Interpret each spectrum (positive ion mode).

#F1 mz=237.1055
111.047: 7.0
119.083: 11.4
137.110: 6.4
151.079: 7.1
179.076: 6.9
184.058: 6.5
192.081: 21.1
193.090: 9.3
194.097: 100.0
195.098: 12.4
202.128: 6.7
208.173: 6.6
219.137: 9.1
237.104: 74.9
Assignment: No annotation. tR 4.1 min.

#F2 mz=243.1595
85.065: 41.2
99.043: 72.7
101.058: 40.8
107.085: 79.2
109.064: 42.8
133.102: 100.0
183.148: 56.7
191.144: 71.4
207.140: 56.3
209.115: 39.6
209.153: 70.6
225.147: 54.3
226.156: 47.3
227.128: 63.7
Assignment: Ion formula probably C13H23O4+. tR 4.0 min.

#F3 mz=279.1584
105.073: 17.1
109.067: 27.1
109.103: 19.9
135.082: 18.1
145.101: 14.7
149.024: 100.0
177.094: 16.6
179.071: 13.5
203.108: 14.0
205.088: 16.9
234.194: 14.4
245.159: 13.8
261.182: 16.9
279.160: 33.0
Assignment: Ion formula probably C16H23O4+. tR 4.0 min.

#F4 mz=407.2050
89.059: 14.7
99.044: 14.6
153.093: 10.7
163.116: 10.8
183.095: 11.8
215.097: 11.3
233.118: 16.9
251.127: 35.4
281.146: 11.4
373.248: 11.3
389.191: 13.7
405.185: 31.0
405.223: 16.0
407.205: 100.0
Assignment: Ion formula probably C20H32NaO7+. tR 3.9 min.

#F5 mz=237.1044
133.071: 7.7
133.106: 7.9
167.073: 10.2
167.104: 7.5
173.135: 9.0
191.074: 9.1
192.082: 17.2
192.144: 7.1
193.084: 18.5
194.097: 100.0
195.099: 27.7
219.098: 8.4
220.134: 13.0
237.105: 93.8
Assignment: Losses from the precursor: CH3NO to 192.082. tR 4.0 min.

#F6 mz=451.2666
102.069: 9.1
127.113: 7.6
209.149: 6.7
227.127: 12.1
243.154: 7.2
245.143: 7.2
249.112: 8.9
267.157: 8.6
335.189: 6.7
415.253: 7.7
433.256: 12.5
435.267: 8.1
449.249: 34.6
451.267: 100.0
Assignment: Losses from the precursor: H2O to 433.256. tR 4.0 min.

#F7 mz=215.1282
105.070: 22.6 [C8H9+]
106.074: 14.4
107.086: 21.0 [C8H11+]
108.088: 14.8
109.103: 28.7
111.045: 14.6 [C6H7O2+]
123.117: 18.2 [C9H15+ loss of C2H4O4]
133.101: 39.7 [C10H13+ loss of CH6O4]
151.111: 100.0 [C10H15O+ loss of CH2O2 + H2O]
155.107: 25.2 [C9H15O2+ loss of C2H4O2]
157.085: 14.8
169.123: 37.9 [C10H17O2+ loss of CH2O2]
197.118: 21.6 [C11H17O3+ loss of H2O]
215.128: 69.5 [C11H19O4+ (precursor)]
Assignment: Ion C11H19O4+, likely [M+H]+ of C11H18O4; structure open. (p = 0.87). tR 4.1 min.

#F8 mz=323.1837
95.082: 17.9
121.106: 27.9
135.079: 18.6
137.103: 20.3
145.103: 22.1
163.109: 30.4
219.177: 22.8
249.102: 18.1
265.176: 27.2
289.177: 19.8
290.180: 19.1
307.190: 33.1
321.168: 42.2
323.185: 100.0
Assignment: Ion formula probably C18H27O5+. This scan alone may not settle the call. tR 4.0 min.

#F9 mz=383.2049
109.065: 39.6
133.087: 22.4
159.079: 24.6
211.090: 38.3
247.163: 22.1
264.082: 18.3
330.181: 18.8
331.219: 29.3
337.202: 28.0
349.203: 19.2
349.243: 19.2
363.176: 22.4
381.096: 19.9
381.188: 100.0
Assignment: Small ions: 109.065 C7H9O+. tR 4.0 min.

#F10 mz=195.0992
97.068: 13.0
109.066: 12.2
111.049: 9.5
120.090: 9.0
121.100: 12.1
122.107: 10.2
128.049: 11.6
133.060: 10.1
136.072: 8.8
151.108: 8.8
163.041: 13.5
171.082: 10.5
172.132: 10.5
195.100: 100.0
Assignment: Ion formula probably C9H16NaO3+. This scan alone may not settle the call. tR 3.9 min.

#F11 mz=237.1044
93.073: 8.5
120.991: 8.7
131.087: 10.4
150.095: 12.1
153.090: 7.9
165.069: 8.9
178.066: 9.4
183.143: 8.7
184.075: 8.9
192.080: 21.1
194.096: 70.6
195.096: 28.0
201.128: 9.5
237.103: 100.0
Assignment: Losses from the precursor: HCl to 201.128. tR 4.0 min.

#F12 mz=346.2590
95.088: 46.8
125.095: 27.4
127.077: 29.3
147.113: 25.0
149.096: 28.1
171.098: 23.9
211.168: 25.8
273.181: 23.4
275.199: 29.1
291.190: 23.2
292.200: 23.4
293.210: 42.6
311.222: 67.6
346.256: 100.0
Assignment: Ion formula probably C18H36NO5+. Some main peaks are unassigned, so the spectrum may be mixed. tR 4.0 min.

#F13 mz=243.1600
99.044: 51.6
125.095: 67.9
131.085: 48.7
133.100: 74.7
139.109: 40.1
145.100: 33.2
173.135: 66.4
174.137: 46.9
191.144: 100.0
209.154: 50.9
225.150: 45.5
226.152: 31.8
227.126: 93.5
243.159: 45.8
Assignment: Ion formula probably C13H23O4+. tR 4.0 min.

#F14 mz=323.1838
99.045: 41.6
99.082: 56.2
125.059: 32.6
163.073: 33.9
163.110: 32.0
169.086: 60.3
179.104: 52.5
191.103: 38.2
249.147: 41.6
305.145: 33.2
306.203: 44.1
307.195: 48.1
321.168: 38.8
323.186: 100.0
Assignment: Ion formula probably C18H27O5+. This scan alone may not settle the call. Some main peaks are unassigned, so the spectrum may be mixed. tR 3.9 min.

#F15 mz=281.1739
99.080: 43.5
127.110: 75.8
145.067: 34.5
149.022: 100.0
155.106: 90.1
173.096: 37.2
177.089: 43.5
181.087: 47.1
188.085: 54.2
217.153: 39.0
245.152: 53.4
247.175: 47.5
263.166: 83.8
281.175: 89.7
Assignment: Ion formula probably C16H25O4+. Some main peaks are unassigned, so the spectrum may be mixed. tR 4.1 min.

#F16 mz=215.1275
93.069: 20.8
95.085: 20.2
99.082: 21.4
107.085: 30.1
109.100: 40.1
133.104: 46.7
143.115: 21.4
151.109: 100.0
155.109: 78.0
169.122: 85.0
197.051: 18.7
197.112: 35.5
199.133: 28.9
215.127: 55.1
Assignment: Ion formula probably C11H19O4+. Some main peaks are unassigned, so the spectrum may be mixed. tR 4.1 min.

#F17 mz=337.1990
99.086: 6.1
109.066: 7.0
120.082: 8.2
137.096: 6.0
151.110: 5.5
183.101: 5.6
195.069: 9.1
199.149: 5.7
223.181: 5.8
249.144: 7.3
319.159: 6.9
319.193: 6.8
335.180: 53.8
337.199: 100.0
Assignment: Small ions: 109.066 C7H9O+. tR 4.0 min.

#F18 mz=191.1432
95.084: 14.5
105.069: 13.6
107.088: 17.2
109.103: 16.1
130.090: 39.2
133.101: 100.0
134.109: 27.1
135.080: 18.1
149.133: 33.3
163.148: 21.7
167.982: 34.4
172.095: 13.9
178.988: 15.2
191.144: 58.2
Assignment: Ion formula C13H19O+; adduct and structure open. tR 3.9 min.

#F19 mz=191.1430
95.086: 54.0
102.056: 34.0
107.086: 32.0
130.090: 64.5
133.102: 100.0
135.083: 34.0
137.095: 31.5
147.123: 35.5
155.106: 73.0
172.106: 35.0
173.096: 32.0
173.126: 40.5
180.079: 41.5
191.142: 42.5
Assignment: Ion formula probably C13H19O+. Some main peaks are unassigned, so the spectrum may be mixed. tR 3.9 min.

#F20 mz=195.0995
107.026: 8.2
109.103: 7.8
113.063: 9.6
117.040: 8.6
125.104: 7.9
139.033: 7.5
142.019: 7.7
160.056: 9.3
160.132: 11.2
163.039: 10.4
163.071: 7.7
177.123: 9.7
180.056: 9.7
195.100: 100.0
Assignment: Ion formula probably C9H16NaO3+. This scan alone may not settle the call. tR 4.0 min.

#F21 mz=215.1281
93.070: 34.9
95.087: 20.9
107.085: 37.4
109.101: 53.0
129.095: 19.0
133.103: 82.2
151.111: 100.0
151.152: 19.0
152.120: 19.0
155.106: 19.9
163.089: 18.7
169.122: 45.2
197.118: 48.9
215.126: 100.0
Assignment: Ion C11H19O4+, likely [M+H]+ of C11H18O4; structure open. tR 4.0 min.

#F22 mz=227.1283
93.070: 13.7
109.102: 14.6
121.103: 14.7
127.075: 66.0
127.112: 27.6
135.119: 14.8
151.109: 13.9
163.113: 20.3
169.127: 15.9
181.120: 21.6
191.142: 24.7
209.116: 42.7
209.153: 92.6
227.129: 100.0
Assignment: Ion formula C12H19O4+; adduct and structure open. tR 3.9 min.

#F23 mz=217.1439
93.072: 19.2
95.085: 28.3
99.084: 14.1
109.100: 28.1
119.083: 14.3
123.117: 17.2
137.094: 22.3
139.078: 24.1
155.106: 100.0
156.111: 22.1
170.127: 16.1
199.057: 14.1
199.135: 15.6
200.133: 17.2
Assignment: Ion formula probably C11H21O4+. Some main peaks are unassigned, so the spectrum may be mixed. tR 4.0 min.

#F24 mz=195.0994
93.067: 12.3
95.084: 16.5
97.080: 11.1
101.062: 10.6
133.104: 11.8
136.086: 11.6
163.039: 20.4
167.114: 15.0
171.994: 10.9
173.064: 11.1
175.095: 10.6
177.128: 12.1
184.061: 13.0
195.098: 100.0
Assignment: Ion formula probably C9H16NaO3+. This scan alone may not settle the call. tR 4.0 min.

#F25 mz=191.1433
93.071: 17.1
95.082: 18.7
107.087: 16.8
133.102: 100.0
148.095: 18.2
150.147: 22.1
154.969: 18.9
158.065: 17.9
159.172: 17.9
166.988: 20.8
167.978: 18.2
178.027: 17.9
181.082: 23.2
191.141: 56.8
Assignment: Small ions: 133.102 C10H13+. tR 3.9 min.

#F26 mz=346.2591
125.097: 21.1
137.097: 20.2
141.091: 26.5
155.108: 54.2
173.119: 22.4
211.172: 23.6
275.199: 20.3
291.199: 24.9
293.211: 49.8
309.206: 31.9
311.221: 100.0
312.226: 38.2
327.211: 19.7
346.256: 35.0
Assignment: Ion formula probably C18H36NO5+. tR 4.0 min.

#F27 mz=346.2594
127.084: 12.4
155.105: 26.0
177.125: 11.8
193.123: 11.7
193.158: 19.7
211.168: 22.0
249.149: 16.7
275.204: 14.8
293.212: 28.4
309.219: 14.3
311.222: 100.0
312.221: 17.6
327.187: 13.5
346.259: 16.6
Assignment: Ion C18H36NO5+, likely [M+NH4]+ of C18H32O5; structure open. tR 4.1 min.

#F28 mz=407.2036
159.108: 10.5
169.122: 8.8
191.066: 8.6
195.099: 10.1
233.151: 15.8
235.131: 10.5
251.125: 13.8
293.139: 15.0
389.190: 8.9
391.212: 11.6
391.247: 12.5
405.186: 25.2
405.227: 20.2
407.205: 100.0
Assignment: Unknown. tR 3.9 min.

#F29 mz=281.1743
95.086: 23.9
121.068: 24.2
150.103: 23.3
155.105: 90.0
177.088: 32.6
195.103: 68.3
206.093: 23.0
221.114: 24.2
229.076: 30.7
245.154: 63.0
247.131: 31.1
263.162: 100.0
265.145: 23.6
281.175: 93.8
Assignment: Ion formula C16H25O4+; adduct and structure open. This scan alone may not settle the call. tR 4.0 min.

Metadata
Listed for the study as a whole: Homo sapiens, environmental samples
Mass spectrometer: maXis
Preparation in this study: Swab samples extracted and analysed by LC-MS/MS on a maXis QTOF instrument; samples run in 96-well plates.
Run details: material: house floor surface
Study: Amazon skin and environmental samples
